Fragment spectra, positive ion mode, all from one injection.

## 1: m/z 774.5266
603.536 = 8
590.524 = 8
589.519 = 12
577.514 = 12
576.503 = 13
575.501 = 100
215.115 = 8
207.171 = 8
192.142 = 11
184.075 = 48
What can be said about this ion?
Probably PS 35:2, C41H76NO10P, as [M+H]+. Retention 9.0 min.
Annotated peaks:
  603.536 C39H71O4+ loss of C2H6NO6P
  589.519 C38H69O4+ loss of C3H8NO6P
  575.501 C37H67O4+ loss of C4H10NO6P
  184.075 C12H10NO+

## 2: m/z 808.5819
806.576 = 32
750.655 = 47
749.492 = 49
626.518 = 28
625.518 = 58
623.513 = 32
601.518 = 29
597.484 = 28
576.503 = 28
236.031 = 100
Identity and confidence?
A weak lead: PC 36:2, C44H84NO8P, [M+Na]+. This scan alone may not settle the call. Retention 11.9 min.

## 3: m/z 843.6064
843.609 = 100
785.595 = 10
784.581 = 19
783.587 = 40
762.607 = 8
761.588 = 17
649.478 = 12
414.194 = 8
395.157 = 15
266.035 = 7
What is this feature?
Neutral losses: C2H4O2 to 783.587. Retention 10.5 min.

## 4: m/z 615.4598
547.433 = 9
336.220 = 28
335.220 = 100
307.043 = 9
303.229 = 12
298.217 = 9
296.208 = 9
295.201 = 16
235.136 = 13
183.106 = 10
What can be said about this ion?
Tentative composition C36H64NaO6+. This scan alone may not settle the call. Retention 9.4 min.
Annotated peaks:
  303.229 C18H32NaO2+

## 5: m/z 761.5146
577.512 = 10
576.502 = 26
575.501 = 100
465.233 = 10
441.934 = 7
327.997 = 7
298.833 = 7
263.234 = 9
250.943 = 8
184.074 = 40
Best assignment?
A weak lead: PS 34:2, C40H74NO10P, [M+H]+. What was isolated is the M+1 isotope of that ion. Retention 12.2 min.

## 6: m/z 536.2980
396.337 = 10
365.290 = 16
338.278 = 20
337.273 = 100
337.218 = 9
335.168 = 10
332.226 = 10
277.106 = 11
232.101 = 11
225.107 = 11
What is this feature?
Tentative composition C25H47NO9P+. Retention 6.2 min.
Annotated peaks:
  365.290 C19H41O6+ loss of C6H6NO3P
  337.273 C21H37O3+ loss of C4H10NO6P
  277.106 C15H17O5+

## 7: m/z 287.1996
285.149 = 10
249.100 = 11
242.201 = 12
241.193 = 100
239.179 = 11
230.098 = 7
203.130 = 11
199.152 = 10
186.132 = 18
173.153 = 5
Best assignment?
Tentative composition C19H27O2+. Another ion of the same compound would help confirm this. Retention 7.3 min.

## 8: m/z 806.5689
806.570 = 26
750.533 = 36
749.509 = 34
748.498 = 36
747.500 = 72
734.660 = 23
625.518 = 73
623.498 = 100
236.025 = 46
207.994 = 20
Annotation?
Tentative composition C46H81NO8P+. This scan alone may not settle the call. Retention 11.5 min.

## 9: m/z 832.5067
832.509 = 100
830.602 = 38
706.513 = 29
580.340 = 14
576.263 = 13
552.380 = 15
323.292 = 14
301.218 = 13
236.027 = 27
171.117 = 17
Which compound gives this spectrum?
Unknown. Retention 11.3 min.

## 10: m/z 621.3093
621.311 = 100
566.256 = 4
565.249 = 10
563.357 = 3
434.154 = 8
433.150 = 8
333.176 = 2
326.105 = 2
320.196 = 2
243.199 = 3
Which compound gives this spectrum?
Neutral losses: C4H8 to 565.249. Retention 8.4 min.

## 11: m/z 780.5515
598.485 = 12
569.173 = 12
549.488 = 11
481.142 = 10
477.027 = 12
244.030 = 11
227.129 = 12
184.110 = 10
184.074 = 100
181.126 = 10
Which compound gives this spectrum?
Tentative composition C42H80NNaO8P+. Another ion of the same compound would help confirm this. Retention 6.9 min.

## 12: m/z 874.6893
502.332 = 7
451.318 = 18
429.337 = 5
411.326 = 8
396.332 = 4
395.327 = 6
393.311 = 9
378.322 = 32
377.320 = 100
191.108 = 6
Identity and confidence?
Tentative composition C56H92NO6+. Retention 8.9 min.
Annotated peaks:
  502.332 C33H44NO3+
  451.318 C30H43O3+
  429.337 C28H45O3+
  411.326 C28H43O2+
  377.320 C28H41+

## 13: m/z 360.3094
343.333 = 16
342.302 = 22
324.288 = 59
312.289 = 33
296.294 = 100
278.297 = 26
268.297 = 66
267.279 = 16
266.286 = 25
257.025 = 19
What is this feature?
Tentative composition C20H42NO4+. Retention 6.4 min.

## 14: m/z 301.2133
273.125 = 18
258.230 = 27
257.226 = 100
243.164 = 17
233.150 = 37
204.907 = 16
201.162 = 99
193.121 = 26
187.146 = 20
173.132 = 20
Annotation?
Neutral losses: C5H8 to 233.150. Retention 7.7 min.

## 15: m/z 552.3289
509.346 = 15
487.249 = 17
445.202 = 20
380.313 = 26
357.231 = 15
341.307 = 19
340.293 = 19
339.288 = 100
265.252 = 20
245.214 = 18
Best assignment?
Tentative composition C26H51NO9P+. Retention 6.9 min.

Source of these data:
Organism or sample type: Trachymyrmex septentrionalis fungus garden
Mass spectrometer: maXis
Material: fungus garden
Extract: dichloromethane/methanol
Method: C18 reversed phase, ESI, maXis Q-TOF
Title: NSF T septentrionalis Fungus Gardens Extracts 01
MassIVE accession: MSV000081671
